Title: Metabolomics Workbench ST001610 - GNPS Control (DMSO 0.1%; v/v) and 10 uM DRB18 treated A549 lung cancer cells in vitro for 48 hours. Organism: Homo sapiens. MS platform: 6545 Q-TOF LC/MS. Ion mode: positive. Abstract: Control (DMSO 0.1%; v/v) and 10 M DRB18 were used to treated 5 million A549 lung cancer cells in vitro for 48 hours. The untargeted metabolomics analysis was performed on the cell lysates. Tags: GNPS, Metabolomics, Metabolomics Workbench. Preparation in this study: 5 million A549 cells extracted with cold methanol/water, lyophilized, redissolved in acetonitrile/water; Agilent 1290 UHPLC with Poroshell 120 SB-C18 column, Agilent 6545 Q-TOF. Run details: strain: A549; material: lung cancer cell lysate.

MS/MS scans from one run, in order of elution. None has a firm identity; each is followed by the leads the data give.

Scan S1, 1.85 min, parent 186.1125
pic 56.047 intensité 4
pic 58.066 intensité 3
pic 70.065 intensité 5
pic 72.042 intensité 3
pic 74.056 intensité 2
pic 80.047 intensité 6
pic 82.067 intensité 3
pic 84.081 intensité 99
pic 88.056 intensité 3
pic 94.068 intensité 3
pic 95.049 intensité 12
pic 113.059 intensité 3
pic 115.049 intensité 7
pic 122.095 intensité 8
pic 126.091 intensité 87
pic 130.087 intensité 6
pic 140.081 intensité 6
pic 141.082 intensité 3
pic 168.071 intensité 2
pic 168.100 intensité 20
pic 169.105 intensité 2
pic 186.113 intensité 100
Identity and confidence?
Neutral losses: C2H4O2 to 126.091, C3H9NO2 to 95.049. Assigned ions: 126.091 C7H12NO+, 84.081 C5H10N+. Likely formula C9H15NO3 ([M+H]+, ion C9H16NO3+). Confidence 0.81.

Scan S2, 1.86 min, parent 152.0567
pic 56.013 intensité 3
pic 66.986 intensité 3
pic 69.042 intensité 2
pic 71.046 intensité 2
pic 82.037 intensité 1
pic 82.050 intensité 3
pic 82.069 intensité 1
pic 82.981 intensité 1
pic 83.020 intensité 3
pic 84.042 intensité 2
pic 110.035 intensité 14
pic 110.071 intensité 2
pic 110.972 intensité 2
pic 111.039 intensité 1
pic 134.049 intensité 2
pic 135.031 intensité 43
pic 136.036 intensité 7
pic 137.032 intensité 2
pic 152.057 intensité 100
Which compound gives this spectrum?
Neutral losses: NH3 to 135.031. Composition C5H6N5O+; not identified further. Class: Imidazopyrimidines. A better scan would help confirm this. Confidence 0.98.

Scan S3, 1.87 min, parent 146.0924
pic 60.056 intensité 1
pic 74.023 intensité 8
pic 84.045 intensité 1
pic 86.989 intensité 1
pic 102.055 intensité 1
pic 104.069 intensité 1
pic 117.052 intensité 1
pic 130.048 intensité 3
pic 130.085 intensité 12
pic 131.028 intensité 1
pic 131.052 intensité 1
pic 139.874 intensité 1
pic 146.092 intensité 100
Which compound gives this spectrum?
Best ion formula, uncertain: C5H12N3O2+. A better scan would help confirm this.

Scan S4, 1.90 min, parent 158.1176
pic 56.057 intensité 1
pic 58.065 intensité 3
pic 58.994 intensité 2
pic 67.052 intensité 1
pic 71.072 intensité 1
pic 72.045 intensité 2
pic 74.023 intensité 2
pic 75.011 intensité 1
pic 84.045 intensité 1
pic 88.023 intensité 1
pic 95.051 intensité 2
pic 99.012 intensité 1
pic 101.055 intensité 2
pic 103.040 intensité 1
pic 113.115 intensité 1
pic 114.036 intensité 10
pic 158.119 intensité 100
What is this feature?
Low-mass fragments fit 84.045 C4H6NO+, 74.023 C2H4NO2+, 72.045 C3H6NO+, 58.065 C3H8N+. No confident formula. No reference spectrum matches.

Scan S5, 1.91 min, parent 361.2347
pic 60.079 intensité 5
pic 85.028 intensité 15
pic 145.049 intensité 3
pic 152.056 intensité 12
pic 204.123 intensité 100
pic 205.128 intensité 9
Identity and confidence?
Low-mass fragments fit 85.028 C4H5O2+. Formula candidates: C17H33N2O6+ (score 0.27, explains 60%). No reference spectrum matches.

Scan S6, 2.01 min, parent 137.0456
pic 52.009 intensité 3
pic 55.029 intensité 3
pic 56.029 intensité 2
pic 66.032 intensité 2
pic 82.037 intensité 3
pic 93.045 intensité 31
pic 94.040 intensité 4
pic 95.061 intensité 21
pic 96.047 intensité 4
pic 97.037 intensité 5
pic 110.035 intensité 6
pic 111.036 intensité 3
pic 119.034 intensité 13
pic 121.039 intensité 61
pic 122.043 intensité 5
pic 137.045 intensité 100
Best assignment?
Neutral losses: H2O to 119.034, HCN to 110.035. Assigned ions: 119.034 C5H3N4+, 110.035 C4H4N3O+, 94.040 C4H4N3+, 55.029 C2H3N2+. Likely formula C5H4N4O ([M+H]+, ion C5H5N4O+).

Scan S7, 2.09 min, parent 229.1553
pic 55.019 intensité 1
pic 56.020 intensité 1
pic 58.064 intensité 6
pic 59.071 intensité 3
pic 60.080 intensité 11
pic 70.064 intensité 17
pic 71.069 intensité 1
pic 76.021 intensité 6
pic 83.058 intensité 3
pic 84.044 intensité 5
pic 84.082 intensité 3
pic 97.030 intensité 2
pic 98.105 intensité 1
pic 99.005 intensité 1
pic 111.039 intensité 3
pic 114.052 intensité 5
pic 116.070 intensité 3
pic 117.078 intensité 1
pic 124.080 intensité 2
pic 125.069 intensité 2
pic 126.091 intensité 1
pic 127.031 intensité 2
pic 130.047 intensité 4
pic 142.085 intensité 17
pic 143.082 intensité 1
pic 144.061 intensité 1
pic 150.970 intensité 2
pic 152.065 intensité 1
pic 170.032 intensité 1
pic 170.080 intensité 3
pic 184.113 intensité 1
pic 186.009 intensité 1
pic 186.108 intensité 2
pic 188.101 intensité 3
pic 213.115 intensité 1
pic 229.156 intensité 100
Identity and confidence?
Likely formula C11H20N2O3 ([M+H]+, ion C11H21N2O3+). A better scan would help confirm this. Confidence 0.75.

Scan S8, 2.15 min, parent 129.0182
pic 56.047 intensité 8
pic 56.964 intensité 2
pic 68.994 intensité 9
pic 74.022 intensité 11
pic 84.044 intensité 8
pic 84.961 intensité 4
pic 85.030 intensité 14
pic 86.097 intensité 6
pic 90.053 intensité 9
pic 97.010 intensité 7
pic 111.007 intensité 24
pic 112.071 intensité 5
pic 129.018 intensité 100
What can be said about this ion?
Neutral losses: H2O to 111.007. Low-mass fragments fit 111.007 C5H3O3+. No confident formula. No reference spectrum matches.

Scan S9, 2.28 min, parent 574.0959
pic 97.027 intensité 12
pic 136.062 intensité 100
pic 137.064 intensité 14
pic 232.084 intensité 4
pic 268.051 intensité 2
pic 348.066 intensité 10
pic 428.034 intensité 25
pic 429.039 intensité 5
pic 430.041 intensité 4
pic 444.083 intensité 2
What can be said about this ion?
Neutral losses: C6H10O4 to 428.034. Fragment formulas: 136.062 C5H6N5+, 97.027 C5H5O2+. Likely formula C16H25N5O14P2 ([M+H]+, ion C16H26N5O14P2+). Class: Purine nucleotides. Confidence 0.98.
Possible structures for C16H25N5O14P2 [M+H]+ (probability): CC1OC(OP(=O)(O)OP(=O)(O)OCC2OC(n3cnc4c(N)ncnc43)C(O)C2O)C(O)C(O)C1O 17% | CC(OP(=O)(OCC1OC(n2cnc3c(N)ncnc32)C(O)C1O)OP(=O)(O)O)C(O)C(O)C(O)C=O 4% | other 79%

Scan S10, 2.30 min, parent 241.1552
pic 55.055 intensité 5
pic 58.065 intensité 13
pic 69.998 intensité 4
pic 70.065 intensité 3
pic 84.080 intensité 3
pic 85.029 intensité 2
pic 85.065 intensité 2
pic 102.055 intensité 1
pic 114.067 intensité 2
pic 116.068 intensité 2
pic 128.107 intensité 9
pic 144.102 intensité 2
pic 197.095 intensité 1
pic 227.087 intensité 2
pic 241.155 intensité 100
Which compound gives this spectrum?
Best ion formula, uncertain: C12H21N2O3+. Confidence 0.87.
Possible structures for C12H20N2O3 [M+H]+ (probability): CCC1NC(=O)C(C)N(C2CCOC2C)C1=O 10% | 3-ethyl-6-methyl-1-(oxan-4-yl)piperazine-2,5-dione, CCC1NC(=O)C(C)N(C2CCOCC2)C1=O 5% | CCC1NC(=O)C(C)N(C2CC(OC)C2)C1=O 3% | other 82%

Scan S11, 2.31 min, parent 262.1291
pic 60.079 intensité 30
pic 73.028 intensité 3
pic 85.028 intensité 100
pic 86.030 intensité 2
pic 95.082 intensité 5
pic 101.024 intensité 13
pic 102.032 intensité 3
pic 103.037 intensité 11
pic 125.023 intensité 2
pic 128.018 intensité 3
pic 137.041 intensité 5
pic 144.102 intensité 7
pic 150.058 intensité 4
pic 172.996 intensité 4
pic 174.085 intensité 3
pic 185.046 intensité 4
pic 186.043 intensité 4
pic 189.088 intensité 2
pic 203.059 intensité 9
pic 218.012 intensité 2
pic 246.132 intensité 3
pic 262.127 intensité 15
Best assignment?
Best ion formula, uncertain: C11H20NO6+. The call may need more than this one scan. Confidence 0.62.

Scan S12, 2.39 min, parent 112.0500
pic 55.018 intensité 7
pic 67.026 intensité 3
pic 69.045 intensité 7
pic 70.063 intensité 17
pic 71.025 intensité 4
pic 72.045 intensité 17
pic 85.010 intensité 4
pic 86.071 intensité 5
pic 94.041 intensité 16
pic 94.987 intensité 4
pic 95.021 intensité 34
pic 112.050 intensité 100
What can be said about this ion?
Neutral losses: HNCO to 69.045. Low-mass fragments fit 69.045 C3H5N2+, 55.018 C3H3O+. No confident formula. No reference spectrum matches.

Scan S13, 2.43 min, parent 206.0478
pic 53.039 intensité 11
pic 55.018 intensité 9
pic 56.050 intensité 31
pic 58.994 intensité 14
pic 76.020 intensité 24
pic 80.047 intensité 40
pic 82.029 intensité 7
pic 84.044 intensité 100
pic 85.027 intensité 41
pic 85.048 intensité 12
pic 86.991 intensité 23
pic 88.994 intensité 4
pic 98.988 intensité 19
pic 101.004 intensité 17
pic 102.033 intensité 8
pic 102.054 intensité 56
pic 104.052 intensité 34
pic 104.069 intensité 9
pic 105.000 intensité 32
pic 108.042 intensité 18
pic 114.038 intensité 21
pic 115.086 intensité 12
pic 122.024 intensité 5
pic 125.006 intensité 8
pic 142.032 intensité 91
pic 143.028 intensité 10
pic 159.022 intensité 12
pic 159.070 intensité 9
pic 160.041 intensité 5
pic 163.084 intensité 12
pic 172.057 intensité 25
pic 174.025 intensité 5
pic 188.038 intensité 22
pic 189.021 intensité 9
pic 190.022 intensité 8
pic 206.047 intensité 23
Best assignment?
Fragment formulas: 142.032 C6H8NOS+, 102.054 C4H8NO2+, 84.044 C4H6NO+. Likely formula C7H11NO4S ([M+H]+, ion C7H12NO4S+). Class: Carboxylic acids and derivatives. Confidence 0.87.
Possible structures for C7H11NO4S [M+H]+ (probability): 4-[[(1R)-1-carboxy-2-sulfanylethyl]amino]but-2-enoic acid, O=C(O)C=CCNC(CS)C(=O)O 17% | O=C(O)CCC1NC(C(=O)O)CS1 (in silico) 13% | 4-[(2R)-2-amino-2-carboxyethyl]sulfanylbut-2-enoic acid, NC(CSCC=CC(=O)O)C(=O)O 4% | other 66%

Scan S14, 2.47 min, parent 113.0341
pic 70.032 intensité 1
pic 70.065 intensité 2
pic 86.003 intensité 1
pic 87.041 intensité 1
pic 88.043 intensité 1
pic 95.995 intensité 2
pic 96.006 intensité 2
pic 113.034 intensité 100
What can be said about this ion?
Neutral losses: NH3 to 96.006. No confident formula. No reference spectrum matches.

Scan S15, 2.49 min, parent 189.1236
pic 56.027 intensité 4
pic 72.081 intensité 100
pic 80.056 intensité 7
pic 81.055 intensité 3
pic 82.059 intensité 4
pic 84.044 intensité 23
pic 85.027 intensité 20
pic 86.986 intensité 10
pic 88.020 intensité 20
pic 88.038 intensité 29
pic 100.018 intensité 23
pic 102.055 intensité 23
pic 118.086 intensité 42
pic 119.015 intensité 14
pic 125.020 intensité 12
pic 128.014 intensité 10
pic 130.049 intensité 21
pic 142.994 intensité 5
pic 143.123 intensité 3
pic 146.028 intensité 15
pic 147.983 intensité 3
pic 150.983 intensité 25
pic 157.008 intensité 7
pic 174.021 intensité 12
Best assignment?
Neutral losses: C3H9N to 130.049. Best ion formula, uncertain: C8H17N2O3+. A better scan would help confirm this. Confidence 0.70.
Possible structures for C8H16N2O3 [M+H]+ (probability): Ala-Val, CC(N)C(=O)NC(C(=O)O)C(C)C 20% | CCCC(NC(=O)C(C)N)C(=O)O 8% | other 72%
